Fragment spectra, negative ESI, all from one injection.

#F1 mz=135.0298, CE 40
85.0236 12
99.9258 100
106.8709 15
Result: Best ion formula, uncertain: C4H7O5-. The spectrum may be mixed. Retention time: 6.7 min.

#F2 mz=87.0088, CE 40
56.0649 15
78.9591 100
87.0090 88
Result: Composition C3H3O3-; not identified further. May be an in-source fragment. The spectrum may be mixed. Retention time: 6.7 min.

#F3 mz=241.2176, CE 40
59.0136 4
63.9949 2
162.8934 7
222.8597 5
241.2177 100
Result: Best ion formula, uncertain: C15H29O2-. Retention time: 6.7 min.

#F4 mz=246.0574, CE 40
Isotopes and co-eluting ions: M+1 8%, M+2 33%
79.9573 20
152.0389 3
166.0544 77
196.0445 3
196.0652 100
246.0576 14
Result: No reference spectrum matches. Formula candidates: C7H17ClNO4S-, score 0.25; C6H17NO5PS-, score 0.12. Retention time: 6.7 min.

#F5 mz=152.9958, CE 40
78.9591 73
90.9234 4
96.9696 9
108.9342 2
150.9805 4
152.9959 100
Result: Reads as inorganic or metal-containing ion. Confidence 0.80. Retention time: 6.7 min.

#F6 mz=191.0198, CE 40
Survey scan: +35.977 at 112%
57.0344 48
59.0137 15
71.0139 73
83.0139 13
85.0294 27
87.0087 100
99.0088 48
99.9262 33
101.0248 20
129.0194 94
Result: [M-H]- of C6H8O7; best candidate, uncertain: Citric acid, O=C(O)CC(O)(CC(=O)O)C(=O)O. Confidence 0.65. Retention time: 6.7 min.
Candidates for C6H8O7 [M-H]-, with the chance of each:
  Citric acid, O=C(O)CC(O)(CC(=O)O)C(=O)O: 65%
  Glucaro-1,4-lactone, O=C1OC(C(O)C(=O)O)C(O)C1O: 5%
  not listed: 30%
Assigned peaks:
  m/z 129.0194 C5H5O4-
  m/z 101.0248 C4H5O3-
  m/z 99.0088 C4H3O3-
  m/z 87.0087 C3H3O3-
  m/z 85.0294 C4H5O2-
  m/z 83.0139 C4H3O2-
  m/z 71.0139 C3H3O2-
  m/z 59.0137 C2H3O2-
  m/z 57.0344 C3H5O-

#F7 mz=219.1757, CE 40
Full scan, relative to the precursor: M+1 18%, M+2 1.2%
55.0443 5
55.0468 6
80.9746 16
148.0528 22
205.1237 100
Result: Best ion formula, uncertain: C15H23O-. Much of the strong signal is not assigned to this ion. Retention time: 6.7 min.

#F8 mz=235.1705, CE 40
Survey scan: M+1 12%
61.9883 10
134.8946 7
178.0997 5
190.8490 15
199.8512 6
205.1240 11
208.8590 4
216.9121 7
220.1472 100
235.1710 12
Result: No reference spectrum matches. Formula candidates: C15H23O2-, score 0.83. If right, neutral C15H24O2, [M-H]-. Retention time: 6.7 min.

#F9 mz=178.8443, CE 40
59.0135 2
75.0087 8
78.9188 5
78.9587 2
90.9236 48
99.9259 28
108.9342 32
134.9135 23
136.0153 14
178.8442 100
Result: Reads as inorganic or metal-containing ion. Confidence 0.80. The spectrum may be mixed. Retention time: 6.8 min.

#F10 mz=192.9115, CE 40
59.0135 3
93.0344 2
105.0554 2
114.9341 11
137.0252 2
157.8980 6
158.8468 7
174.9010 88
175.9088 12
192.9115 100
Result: Reads as inorganic or metal-containing ion. Confidence 0.80. Retention time: 6.7 min.

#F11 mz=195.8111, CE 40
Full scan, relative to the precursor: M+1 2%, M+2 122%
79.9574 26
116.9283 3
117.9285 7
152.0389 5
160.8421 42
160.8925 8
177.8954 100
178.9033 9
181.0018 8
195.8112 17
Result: Reads as inorganic or metal-containing ion. Confidence 0.80. Retention time: 6.7 min.

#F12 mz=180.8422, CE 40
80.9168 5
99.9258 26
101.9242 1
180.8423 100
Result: Reads as inorganic or metal-containing ion. Confidence 0.80. Retention time: 6.6 min.

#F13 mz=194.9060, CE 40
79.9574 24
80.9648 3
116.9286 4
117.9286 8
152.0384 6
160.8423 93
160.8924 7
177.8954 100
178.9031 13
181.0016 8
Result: Reads as inorganic or metal-containing ion. Confidence 0.80. Retention time: 6.7 min.

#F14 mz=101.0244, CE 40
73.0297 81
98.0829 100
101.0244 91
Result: Composition C4H5O3-; not identified further. A better scan would help confirm this. The spectrum may be mixed. Retention time: 6.7 min.

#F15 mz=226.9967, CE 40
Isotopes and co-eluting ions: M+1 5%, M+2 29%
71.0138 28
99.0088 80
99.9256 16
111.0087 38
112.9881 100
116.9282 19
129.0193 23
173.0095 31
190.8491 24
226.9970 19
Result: C6H8ClO7-; most likely C6H9ClO7 as [M-H]-. No structure assigned. Confidence 0.78. Retention time: 6.7 min.
Candidates, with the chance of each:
  O=C1OC(C(O)CO)C2(O)OC12O as [M+Cl]-: 8%
  5-[(1S)-1,2-dihydroxyethyl]-4-hydroperoxyoxolane-2,3-dione, O=C1OC(C(O)CO)C(OO)C1=O as [M+Cl]-: 7%
  5-[(1S)-1,2-dihydroxyethyl]-3,3-dihydroxyoxolane-2,4-dione, O=C1OC(C(O)CO)C(=O)C1(O)O as [M+Cl]-: 6%
  O=C(O)C(O)C(O)C(Cl)C(O)C(=O)O as [M-H]- (in silico): 4%
  not listed: 75%
Assigned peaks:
  m/z 226.9970 precursor
  m/z 173.0095 C6H5O6-
  m/z 129.0193 C5H5O4-
  m/z 112.9881 C4HO4-
  m/z 111.0087 C5H3O3-
  m/z 99.0088 C4H3O3-
  m/z 71.0138 C3H3O2-

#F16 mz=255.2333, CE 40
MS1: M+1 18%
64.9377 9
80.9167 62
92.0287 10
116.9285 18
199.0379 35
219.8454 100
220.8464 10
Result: Best ion formula, uncertain: C16H31O2-. Much of the strong signal is not assigned to this ion. Retention time: 6.7 min.

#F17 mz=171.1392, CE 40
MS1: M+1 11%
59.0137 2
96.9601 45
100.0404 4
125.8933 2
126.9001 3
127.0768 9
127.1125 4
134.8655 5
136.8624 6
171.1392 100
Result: C10H19O2-; most likely C10H20O2 as [M-H]-. No structure assigned. Retention time: 6.8 min.

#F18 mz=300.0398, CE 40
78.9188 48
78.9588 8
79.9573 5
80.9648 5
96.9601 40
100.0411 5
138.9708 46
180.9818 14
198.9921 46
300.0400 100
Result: Composition C8H14NO9S-; not identified further. Likely class: Organooxygen compounds. Confidence 1.00. Retention time: 6.7 min.
Assigned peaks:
  m/z 300.0400 precursor
  m/z 198.9921 C4H7O7S-
  m/z 180.9818 C4H5O6S-
  m/z 138.9708 C2H3O5S-
  m/z 100.0411 C4H6NO2-
  m/z 96.9601 HO4S-
  m/z 80.9648 HO3S-

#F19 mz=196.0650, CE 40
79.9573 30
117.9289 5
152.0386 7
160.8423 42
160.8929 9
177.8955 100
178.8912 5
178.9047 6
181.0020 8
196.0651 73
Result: Composition C6H14NO4S-; not identified further. The spectrum may be mixed. Retention time: 6.7 min.

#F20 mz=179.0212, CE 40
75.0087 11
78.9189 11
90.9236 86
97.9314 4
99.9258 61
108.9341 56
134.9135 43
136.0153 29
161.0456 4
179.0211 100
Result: Reads as inorganic or metal-containing ion. Confidence 0.80. The spectrum may be mixed. Retention time: 6.7 min.

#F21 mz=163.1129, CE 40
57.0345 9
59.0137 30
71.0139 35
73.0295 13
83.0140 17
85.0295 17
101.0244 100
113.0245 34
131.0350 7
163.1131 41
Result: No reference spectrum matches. No formula scored well. The spectrum may be mixed. Retention time: 6.6 min.

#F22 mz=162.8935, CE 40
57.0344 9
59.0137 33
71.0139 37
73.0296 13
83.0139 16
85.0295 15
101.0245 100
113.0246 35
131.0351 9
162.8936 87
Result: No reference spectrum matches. No formula scored well. The spectrum may be mixed. Retention time: 6.8 min.

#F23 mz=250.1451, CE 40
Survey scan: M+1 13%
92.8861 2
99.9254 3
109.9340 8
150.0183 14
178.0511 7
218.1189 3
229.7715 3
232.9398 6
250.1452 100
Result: Best ion formula, uncertain: C14H20NO3-. This spectrum alone may not be enough to confirm it. Retention time: 6.7 min.

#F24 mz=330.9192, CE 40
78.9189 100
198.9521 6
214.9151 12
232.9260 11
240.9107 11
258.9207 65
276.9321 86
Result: Reads as inorganic or metal-containing ion. Confidence 0.80. Retention time: 6.8 min.

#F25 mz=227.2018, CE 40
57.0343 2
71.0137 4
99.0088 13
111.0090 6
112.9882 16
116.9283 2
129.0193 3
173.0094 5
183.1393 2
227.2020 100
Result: C14H27O2-; most likely C14H28O2 as [M-H]-. No structure assigned. The spectrum may be mixed. Retention time: 6.7 min.

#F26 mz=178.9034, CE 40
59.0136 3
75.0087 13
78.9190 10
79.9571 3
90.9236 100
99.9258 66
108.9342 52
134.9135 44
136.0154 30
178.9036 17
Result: Reads as inorganic or metal-containing ion. Confidence 0.80. The spectrum may be mixed. Retention time: 6.7 min.

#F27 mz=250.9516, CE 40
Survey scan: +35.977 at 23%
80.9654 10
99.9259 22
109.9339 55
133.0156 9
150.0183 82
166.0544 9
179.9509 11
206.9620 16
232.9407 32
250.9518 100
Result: Reads as inorganic or metal-containing ion. Confidence 0.80. Retention time: 6.7 min.

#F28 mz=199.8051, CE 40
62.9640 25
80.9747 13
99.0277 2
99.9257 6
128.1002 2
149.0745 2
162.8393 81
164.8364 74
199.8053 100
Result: Reads as inorganic or metal-containing ion. Confidence 0.80. Retention time: 6.8 min.

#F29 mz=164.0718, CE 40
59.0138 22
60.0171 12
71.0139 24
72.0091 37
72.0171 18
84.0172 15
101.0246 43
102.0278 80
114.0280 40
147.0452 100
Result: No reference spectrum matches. No formula scored well. Neutral losses: NH3 to 147.0452. The spectrum may be mixed. Retention time: 6.7 min.

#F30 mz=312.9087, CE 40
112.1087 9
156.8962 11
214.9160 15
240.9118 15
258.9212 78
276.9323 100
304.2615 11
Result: Probably not a sample metabolite as such: silver adduct ion, AgC8H4N3O2S-. Confidence 0.55. Retention time: 6.7 min.

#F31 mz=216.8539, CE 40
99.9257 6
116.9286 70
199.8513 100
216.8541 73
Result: Reads as inorganic or metal-containing ion. Confidence 0.80. Retention time: 6.6 min.

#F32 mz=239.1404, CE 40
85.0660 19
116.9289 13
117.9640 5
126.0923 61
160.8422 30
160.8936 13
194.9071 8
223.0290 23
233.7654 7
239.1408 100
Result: Best ion formula, uncertain: C12H19N2O3-. Retention time: 6.7 min.

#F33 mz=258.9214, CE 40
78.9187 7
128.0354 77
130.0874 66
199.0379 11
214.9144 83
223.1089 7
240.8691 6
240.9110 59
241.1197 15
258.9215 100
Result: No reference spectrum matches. No formula scored well. Neutral losses: H2O to 240.9110. Retention time: 6.8 min.

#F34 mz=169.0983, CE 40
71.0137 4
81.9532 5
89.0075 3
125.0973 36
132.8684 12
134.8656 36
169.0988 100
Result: Best ion formula, uncertain: C8H13N2O2-. A better scan would help confirm this. Retention time: 6.8 min.

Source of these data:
Mass spectrometer: Thermo Q Exactive HF-X Orbitrap
Method: negative ion data-dependent MS/MS
Run type: pooled QC
Run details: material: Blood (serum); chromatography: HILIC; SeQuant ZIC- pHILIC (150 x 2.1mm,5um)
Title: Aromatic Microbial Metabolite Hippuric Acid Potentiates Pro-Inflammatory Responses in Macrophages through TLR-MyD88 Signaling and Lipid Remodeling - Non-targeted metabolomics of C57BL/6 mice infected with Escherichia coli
